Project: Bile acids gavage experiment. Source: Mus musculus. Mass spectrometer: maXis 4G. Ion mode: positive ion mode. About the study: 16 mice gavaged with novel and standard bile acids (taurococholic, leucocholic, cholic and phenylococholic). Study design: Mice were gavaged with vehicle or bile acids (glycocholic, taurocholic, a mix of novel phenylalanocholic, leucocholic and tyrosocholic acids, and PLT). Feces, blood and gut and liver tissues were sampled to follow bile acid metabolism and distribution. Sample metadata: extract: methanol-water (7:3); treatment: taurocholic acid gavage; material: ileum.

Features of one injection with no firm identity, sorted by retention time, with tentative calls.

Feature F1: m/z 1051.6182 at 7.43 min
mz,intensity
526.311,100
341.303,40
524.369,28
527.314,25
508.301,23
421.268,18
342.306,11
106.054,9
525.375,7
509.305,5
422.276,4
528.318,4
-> Tentative composition C48H97N2O18P2+. This scan alone may not settle the call. Much of the strong signal is not assigned to this ion.

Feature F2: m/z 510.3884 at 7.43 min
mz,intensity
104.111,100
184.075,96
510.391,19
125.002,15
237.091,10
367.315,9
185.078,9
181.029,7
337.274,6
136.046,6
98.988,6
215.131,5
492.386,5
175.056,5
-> The ion is C26H57NO6P+.

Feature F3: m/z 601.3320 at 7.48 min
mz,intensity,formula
341.304,100,C21H41O3+
342.308,30,
155.012,26,
184.071,12,
109.106,10,
265.250,9,
98.986,8,
173.024,7,
95.089,7,
139.117,6,
111.122,5,
247.235,5,
165.165,4,C12H21+
261.039,4,C13H9O6+
-> Probably LPI 18:0, C27H53O12P, as [M+H]+. This scan alone may not settle the call.

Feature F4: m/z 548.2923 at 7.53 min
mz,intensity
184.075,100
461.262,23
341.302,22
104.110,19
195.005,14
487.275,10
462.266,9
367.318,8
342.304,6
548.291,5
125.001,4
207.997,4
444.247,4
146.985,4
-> Tentative composition C24H48NNaO9P+.

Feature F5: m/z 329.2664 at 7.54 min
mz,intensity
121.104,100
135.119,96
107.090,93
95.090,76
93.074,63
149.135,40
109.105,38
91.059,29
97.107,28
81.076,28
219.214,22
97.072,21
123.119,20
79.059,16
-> Tentative composition C19H37O4+. The call may need more than this one scan. Much of the strong signal is not assigned to this ion.

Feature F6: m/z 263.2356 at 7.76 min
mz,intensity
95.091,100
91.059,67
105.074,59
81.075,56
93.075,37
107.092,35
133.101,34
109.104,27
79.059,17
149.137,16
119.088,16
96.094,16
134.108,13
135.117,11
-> The ion is C18H31O+. Much of the strong signal is not assigned to this ion.

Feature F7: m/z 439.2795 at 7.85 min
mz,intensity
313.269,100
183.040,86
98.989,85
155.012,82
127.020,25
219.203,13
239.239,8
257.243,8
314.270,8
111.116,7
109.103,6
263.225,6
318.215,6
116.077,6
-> The ion is C21H44O7P+. This scan alone may not settle the call.

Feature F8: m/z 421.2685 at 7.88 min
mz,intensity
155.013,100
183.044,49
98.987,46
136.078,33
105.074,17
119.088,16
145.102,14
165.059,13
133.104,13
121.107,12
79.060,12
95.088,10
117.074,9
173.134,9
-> Fragments with one fitting formula: 173.134 C13H17+, 145.102 C11H13+.

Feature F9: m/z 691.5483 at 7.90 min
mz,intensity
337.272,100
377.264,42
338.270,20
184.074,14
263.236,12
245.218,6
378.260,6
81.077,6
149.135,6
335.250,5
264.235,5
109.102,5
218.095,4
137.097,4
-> Tentative composition C42H75O7+. This scan alone may not settle the call.

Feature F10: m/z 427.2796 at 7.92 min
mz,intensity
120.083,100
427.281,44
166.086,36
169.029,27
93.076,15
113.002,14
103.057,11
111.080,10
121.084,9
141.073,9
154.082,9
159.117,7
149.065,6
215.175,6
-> The ion is C25H40NaO4+. Another ion of the same compound would help confirm this. Much of the strong signal is not assigned to this ion.

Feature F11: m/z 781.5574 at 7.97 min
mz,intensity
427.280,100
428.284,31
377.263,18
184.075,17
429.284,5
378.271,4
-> Tentative composition C44H79NO8P+. The selected precursor is its M+1 isotope peak.

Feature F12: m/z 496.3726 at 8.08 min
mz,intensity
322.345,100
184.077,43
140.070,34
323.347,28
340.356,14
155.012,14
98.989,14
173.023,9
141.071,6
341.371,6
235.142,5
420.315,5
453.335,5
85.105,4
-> Tentative composition C25H55NO6P+. This scan alone may not settle the call.

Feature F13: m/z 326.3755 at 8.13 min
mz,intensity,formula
326.376,100,C22H48N+ (precursor)
186.222,88,C12H28N+
187.226,12,
184.204,10,
-> The ion is C22H48N+. Class: Organonitrogen compounds. This scan alone may not settle the call.

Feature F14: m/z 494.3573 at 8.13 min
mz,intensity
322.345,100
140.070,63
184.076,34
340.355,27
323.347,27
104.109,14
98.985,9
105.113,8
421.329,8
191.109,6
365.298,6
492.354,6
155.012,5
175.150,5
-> The ion is C25H53NO6P+. This scan alone may not settle the call.

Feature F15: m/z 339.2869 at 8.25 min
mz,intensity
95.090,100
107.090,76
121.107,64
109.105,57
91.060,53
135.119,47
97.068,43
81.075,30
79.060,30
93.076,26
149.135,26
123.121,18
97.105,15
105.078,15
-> Tentative composition C21H39O3+. Another ion of the same compound would help confirm this. Much of the strong signal is not assigned to this ion.

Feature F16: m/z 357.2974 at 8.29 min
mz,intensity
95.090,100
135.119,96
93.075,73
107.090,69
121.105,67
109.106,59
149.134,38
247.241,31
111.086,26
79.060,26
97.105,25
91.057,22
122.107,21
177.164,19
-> The ion is C21H41O4+. Much of the strong signal is not assigned to this ion.

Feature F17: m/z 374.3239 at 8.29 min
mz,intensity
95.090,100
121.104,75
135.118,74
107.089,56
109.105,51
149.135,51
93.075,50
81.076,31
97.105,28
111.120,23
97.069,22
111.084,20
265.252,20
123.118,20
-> The ion is C21H44NO4+. Much of the strong signal is not assigned to this ion.

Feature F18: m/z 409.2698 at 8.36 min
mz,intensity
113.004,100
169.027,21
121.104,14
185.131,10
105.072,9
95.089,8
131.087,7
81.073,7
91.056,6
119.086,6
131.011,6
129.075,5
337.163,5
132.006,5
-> Fragments with one fitting formula: 131.087 C10H11+, 119.086 C9H11+.

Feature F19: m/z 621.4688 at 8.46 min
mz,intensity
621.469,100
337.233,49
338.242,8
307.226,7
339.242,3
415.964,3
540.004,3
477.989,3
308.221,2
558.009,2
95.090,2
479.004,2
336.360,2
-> Tentative composition C35H66NaO7+. This scan alone may not settle the call.

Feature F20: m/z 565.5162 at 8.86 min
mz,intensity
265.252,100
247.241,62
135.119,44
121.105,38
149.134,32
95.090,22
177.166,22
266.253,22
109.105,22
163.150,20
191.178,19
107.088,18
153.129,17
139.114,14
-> The ion is C36H69O4+. This scan alone may not settle the call. Much of the strong signal is not assigned to this ion.

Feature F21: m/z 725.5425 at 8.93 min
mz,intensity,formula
327.224,100,
365.304,27,C23H41O3+
666.487,22,
542.502,18,
184.071,13,
543.487,12,
422.300,11,
395.274,11,C30H35+
667.495,9,
328.234,9,
146.983,8,C4H4O4P+
421.285,7,C25H42O3P+
723.388,5,
147.112,5,
-> Tentative composition C42H78O7P+. Another ion of the same compound would help confirm this.

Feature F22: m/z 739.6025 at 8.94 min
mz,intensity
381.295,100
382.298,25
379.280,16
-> The ion is C42H84NaO8+. This scan alone may not settle the call.

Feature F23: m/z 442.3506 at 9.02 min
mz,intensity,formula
145.088,100,
407.317,53,C25H43O4+ (loss of H2O + NH3)
337.272,44,
95.089,23,
109.105,22,
408.311,15,C24H42NO4+ (loss of CH6O)
119.088,14,
338.274,13,
163.148,12,C12H19+
146.090,11,
245.227,11,
123.121,10,
121.102,10,C9H13+
137.137,9,
-> Tentative composition C25H48NO5+.

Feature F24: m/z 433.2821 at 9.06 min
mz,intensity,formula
216.138,100,C14H18NO+
188.107,71,C12H14NO+
203.120,46,
375.206,38,C24H27N2O2+ (loss of C4H10)
231.149,29,C14H19N2O+
433.282,27,C28H37N2O2+ (precursor)
333.158,16,
217.138,16,
377.217,13,
189.113,13,
202.127,10,
214.122,10,C14H16NO+
372.192,10,
187.098,10,
-> [M+H]+ of C28H36N2O2, probably CCOc1ccc2c(c1)C(C)=CC(C)(C)N2c1cc(OCC)cc2c1NC(C)(C)C=C2C. Class: Quinolines and derivatives. This scan alone may not settle the call.
Possible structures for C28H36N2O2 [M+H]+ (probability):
  CCOc1ccc2c(c1)C(C)=CC(C)(C)N2c1cc(OCC)cc2c1NC(C)(C)C=C2C: 0.75
  none of these: 0.25

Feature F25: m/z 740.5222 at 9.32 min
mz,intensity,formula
184.074,100,C5H15NO4P+
599.502,36,C39H67O4+
600.493,12,
601.510,10,
137.140,9,
98.986,9,
184.044,7,
175.156,7,
512.285,6,
683.476,6,
359.189,6,
309.129,6,
94.075,5,
95.091,5,
-> The ion is C41H75NO8P+. Class: Glycerophospholipids. This scan alone may not settle the call.

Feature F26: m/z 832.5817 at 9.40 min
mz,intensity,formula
184.075,100,C12H10NO+
146.984,63,C4H4O4P+
832.582,52,C46H84NNaO8P+ (precursor)
649.512,36,
773.505,33,
650.513,23,
651.525,18,
774.512,18,
645.485,15,
646.481,14,
829.549,14,
830.559,14,
775.522,12,C43H77NaO8P+ (loss of C3H7N)
86.103,11,
-> Tentative composition C46H84NNaO8P+.

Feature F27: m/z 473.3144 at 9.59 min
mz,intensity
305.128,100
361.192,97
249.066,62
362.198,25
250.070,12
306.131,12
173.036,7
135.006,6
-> Tentative composition C29H46O3P+. Another ion of the same compound would help confirm this.

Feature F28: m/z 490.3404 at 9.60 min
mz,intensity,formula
361.192,100,C21H30O3P+
305.129,39,
417.255,26,C25H38O3P+ (loss of C4H11N)
362.195,17,
249.068,10,C13H14O3P+
306.131,7,
418.260,7,
473.314,5,
-> Tentative composition C29H49NO3P+. Class: Benzene and substituted derivatives. This scan alone may not settle the call.
Possible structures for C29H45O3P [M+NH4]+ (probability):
  bis(2,4-ditert-butylphenyl) methyl phosphite, COP(Oc1ccc(C(C)(C)C)cc1C(C)(C)C)Oc1ccc(C(C)(C)C)cc1C(C)(C)C: 0.25
  CC(C)(C)c1ccc(OP(C)(=O)Oc2ccc(C(C)(C)C)cc2C(C)(C)C)c(C(C)(C)C)c1: 0.07
  none of these: 0.68

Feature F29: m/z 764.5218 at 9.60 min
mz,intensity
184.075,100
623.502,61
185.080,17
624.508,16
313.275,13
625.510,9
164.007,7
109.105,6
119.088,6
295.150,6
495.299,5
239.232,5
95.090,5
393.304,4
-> The ion is C43H75NO8P+. This scan alone may not settle the call.
